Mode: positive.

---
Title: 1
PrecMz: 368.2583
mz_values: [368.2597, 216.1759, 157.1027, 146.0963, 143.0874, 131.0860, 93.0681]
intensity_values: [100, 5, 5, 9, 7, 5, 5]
ann: ["C24H34NO2+ (precursor)", "C15H22N+ loss of C9H12O2", "C12H13+", "C10H12N+", null, "C10H11+", null]
Result: Best ion formula, uncertain: C24H34NO2+. A better scan would help confirm this. (p = 0.81). tR 409 s.
Possible structures for C24H33NO2 [M+H]+ (probability): CC(NCCOc1ccc(C(C)(C)C)cc1)C(O)c1ccc2c(c1)CCC2 (6%); CCC=CCC(O)C=CC=CC=CC(O)CCN1CCc2ccccc2C1 (3%); CC12CCCC(=O)OC3CC3C1C1CC3(CC3)C3=CC(=N)CCC3C1CC2 (3%); not listed (88%)

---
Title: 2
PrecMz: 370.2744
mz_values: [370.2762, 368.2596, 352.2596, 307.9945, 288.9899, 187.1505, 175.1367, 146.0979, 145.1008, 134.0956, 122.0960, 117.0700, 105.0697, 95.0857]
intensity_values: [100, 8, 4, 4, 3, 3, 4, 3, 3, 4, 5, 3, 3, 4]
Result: Best ion formula, uncertain: C24H36NO2+. tR 410 s.

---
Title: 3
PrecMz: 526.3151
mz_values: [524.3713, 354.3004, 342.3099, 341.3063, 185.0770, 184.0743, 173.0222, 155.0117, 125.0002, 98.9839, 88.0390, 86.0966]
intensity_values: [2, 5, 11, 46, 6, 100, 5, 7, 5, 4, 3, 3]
ann: [null, "C21H40NO3+ loss of C3H9O6P", null, "C21H41O3+ loss of C3H8NO6P", null, "C5H15NO4P+", "C3H10O6P+", "C3H8O5P+", "C2H6O4P+", "H4O4P+", null, null]
Result: A weak lead: LPS 18:0, C24H48NO9P, [M+H]+. (p = 0.58). tR 415 s.

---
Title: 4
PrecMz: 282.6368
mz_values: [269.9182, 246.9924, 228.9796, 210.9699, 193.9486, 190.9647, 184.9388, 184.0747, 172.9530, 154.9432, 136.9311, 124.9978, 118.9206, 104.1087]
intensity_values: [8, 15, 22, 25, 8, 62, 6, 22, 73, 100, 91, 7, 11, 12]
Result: Likely inorganic or metal-containing ion. (p = 0.80). tR 416 s.

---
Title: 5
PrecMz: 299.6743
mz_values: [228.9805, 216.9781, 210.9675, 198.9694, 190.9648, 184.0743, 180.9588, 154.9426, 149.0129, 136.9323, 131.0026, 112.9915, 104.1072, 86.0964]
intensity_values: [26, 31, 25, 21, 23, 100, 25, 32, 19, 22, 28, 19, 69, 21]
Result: Small ions: 86.0964 C5H12N+. tR 422 s.

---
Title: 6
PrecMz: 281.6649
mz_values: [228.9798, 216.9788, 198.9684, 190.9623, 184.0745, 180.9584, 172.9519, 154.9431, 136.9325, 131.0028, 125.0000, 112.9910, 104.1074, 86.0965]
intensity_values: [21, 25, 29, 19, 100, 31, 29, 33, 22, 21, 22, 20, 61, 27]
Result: Likely inorganic or metal-containing ion. A better scan would help confirm this. (p = 0.69). tR 422 s.

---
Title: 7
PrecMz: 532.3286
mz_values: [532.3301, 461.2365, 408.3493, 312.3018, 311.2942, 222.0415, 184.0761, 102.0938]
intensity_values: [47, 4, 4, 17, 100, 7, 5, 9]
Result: Tentative formulas, best first: C30H46NO7+ 0.37. tR 445 s.

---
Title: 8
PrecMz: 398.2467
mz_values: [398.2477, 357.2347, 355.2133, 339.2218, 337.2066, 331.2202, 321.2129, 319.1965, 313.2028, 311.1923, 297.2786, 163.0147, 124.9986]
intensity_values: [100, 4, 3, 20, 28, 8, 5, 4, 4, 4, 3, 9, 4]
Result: Composition C26H33NNaO+; not identified further. Another ion of the same compound would help confirm this. tR 448 s.

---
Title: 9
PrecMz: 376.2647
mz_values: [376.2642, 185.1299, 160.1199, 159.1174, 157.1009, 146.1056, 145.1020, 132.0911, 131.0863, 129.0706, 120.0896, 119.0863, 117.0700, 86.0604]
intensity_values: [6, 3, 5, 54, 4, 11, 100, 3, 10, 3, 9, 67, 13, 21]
ann: ["C26H34NO+ (precursor)", null, null, "C12H15+", null, null, "C11H13+", null, "C10H11+", null, null, "C9H11+", "C9H9+", "C4H8NO+"]
Result: Best ion formula, uncertain: C26H34NO+. (p = 0.58). tR 449 s.

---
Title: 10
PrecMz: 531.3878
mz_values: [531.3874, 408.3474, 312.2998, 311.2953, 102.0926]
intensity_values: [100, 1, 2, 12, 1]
ann: ["C27H56NaO8+ (precursor)", null, null, "C20H39O2+", null]
Result: Best ion formula, uncertain: C27H56NaO8+. Likely class: Organooxygen compounds. Another ion of the same compound would help confirm this. (p = 0.72). tR 451 s.

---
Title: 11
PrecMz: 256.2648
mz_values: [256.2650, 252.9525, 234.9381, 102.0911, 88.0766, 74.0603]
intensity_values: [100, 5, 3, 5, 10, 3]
ann: ["C16H34NO+ (precursor)", null, null, "C5H12NO+ loss of C11H22", "C4H10NO+ loss of C12H24", "C3H8NO+ loss of C13H26"]
Result: Likely Palmitamide, CCCCCCCCCCCCCCCC(N)=O or a close isomer (C16H33NO, [M+H]+). (p = 0.81). tR 462 s.
Possible structures for C16H33NO [M+H]+ (probability): Palmitamide, CCCCCCCCCCCCCCCC(N)=O (44%); not listed (56%)

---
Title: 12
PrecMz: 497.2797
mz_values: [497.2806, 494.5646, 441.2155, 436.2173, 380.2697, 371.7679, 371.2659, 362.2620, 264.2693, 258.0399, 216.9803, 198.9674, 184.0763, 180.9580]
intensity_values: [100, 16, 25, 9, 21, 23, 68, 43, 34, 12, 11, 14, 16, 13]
ann: ["C24H41N4O5S+ (precursor)", null, "C20H33N4O5S+ loss of C4H8", "C23H34NO5S+ loss of CH7N3", null, null, null, "C21H36N3S+ loss of C3H5NO5", "C18H34N+", null, null, null, null, null]
Result: Tentatively Cc1c(C)c(S(=O)(=O)NC(N)=NCCCC(N)C(=O)OC(C)(C)C)c(C)c2c1OC(C)(C)CC2 (C24H40N4O5S, [M+H]+). A better scan would help confirm this. (p = 0.50). tR 467 s.
Possible structures for C24H40N4O5S [M+H]+ (probability): Cc1c(C)c(S(=O)(=O)NC(N)=NCCCC(N)C(=O)OC(C)(C)C)c(C)c2c1OC(C)(C)CC2 (50%); not listed (50%)

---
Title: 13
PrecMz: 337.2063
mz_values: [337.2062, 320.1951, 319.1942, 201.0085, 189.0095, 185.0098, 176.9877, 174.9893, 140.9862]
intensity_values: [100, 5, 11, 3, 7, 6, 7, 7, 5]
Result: Best ion formula, uncertain: C19H30ClN2O+. A better scan would help confirm this. tR 479 s.

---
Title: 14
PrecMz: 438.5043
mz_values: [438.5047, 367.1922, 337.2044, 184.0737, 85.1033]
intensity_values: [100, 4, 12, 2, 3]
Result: Best ion formula, uncertain: C30H64N+. tR 486 s.

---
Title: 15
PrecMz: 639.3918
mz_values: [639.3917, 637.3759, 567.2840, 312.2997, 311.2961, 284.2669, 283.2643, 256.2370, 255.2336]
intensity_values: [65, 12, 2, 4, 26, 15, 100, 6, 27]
ann: ["C36H56NaO8+ (precursor)", null, null, null, "C20H39O2+", null, "C18H35O2+", null, "C16H31O2+"]
Result: Best ion formula, uncertain: C36H56NaO8+. A better scan would help confirm this. (p = 0.71). tR 486 s.

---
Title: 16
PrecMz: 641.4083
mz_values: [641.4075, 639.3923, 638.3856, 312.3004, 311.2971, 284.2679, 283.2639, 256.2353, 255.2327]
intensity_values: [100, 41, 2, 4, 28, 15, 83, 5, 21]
ann: ["C36H58NaO8+ (precursor)", null, null, null, "C20H39O2+", null, "C18H35O2+", null, "C16H31O2+"]
Result: Best ion formula, uncertain: C36H58NaO8+. A better scan would help confirm this. (p = 0.56). tR 499 s.

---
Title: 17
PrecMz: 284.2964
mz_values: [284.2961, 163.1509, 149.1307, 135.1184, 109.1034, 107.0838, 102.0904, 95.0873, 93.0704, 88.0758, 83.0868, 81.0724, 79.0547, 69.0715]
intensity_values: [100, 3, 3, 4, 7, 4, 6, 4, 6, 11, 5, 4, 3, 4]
ann: ["C18H38NO+ (precursor)", null, null, "C10H15+ loss of C8H23NO", null, null, "C5H12NO+ loss of C13H26", null, "C7H9+ loss of C11H29NO", "C4H10NO+ loss of C14H28", "C6H11+", null, "C6H7+", "C5H9+"]
Result: Ion C18H38NO+, likely [M+H]+ of C18H37NO; structure open. (p = 0.79). tR 506 s.

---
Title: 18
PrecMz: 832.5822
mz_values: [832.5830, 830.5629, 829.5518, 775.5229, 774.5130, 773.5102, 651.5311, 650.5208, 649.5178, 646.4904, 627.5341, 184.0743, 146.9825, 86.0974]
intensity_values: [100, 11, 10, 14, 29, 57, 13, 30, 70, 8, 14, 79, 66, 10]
ann: ["C46H84NNaO8P+ (precursor)", null, null, "C43H77NaO8P+ loss of C3H7N", "C42H74NNaO8P+ loss of C4H10", "C43H75NaO8P+ loss of C3H9N", null, null, null, null, null, null, "C2H5NaO4P+", "C5H12N+"]
Result: Best ion formula, uncertain: C46H84NNaO8P+. Likely class: Glycerophospholipids. (p = 0.61). tR 536 s.

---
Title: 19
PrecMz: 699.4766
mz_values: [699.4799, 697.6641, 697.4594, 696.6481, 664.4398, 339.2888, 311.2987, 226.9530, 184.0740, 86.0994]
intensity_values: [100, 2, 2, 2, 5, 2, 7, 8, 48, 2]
ann: ["C37H68N2O8P+ (precursor)", null, null, null, "C37H63NO7P+ loss of H2O + NH3", "C21H39O3+", null, null, "C5H15NO4P+", null]
Result: Best ion formula, uncertain: C37H68N2O8P+. tR 536 s.

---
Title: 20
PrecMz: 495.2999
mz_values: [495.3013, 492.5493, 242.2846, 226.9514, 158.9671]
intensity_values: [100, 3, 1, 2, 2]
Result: Composition C29H45NaO3P+; not identified further. Another ion of the same compound would help confirm this. tR 553 s.

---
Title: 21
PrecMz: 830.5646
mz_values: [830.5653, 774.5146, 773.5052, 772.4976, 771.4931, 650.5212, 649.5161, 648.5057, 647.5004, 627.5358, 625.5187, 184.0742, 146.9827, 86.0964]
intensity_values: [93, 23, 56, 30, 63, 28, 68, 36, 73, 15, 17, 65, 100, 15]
ann: ["C46H82NNaO8P+ (precursor)", null, null, null, "C43H73NaO8P+ loss of C3H9N", null, null, null, null, null, null, null, "C2H5NaO4P+", "C5H12N+"]
Result: Likely the lipid PC 38:5 (C46H82NO8P, [M+Na]+). A better scan would help confirm this. (p = 0.85). tR 556 s.

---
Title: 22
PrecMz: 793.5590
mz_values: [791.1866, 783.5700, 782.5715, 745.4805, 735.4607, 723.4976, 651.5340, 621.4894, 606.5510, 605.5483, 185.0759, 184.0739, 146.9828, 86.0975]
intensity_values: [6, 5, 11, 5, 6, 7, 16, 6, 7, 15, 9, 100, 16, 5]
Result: Best ion formula, uncertain: C45H79NO8P+. tR 557 s.

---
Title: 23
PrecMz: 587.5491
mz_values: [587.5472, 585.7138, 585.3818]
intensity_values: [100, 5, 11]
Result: Likely inorganic or metal-containing ion. A better scan would help confirm this. (p = 0.78). tR 567 s.

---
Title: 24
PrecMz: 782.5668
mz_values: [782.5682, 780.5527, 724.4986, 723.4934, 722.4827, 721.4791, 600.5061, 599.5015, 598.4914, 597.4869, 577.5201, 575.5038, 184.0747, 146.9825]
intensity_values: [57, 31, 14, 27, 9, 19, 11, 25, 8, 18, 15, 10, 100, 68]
ann: ["C42H82NNaO8P+ (precursor)", null, null, "C39H73NaO8P+ loss of C3H9N", null, null, null, null, null, null, null, null, null, "C2H5NaO4P+"]
Result: Best ion formula, uncertain: C42H82NNaO8P+. Likely class: Glycerophospholipids. (p = 0.86). tR 574 s.

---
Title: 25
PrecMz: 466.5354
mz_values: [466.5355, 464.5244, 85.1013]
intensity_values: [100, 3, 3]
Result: Composition C32H68N+; not identified further. tR 575 s.

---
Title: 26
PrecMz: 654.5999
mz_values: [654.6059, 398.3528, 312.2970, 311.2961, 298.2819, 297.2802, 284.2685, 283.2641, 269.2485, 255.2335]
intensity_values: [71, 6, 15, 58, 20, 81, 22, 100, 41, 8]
ann: ["C40H80NO5+ (precursor)", null, null, "C20H39O2+", null, "C19H37O2+", null, "C18H35O2+", "C17H33O2+", "C16H31O2+"]
Result: Best ion formula, uncertain: C40H80NO5+. tR 576 s.

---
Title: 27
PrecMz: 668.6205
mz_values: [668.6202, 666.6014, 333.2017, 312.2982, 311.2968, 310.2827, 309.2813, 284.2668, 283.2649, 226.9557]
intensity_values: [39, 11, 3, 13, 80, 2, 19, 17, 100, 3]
ann: ["C41H82NO5+ (precursor)", null, null, null, "C20H39O2+", null, "C20H37O2+", null, "C18H35O2+", null]
Result: Best ion formula, uncertain: C41H82NO5+. tR 577 s.

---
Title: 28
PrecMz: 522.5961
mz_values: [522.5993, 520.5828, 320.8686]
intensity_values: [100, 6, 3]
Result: Composition C36H76N+; not identified further. A better scan would help confirm this. tR 578 s.

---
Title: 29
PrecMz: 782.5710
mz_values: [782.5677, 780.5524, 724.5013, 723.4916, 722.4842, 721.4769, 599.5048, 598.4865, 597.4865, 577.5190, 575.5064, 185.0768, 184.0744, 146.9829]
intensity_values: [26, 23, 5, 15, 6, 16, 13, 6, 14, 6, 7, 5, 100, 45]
ann: ["C42H82NNaO8P+ (precursor)", null, null, "C39H73NaO8P+ loss of C3H9N", null, null, null, null, null, null, null, null, null, "C2H5NaO4P+"]
Result: Best ion formula, uncertain: C42H82NNaO8P+. Likely class: Glycerophospholipids. (p = 0.86). tR 605 s.

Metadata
Source: Mus musculus
Acquired on: impact
Study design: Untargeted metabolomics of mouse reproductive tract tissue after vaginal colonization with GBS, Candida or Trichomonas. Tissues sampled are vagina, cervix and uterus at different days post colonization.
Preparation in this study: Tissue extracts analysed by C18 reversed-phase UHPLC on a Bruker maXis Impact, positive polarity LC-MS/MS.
Material: uterus
Treatment: Trichomonas colonization
Method: C18 RP-UHPLC positive maXis Impact
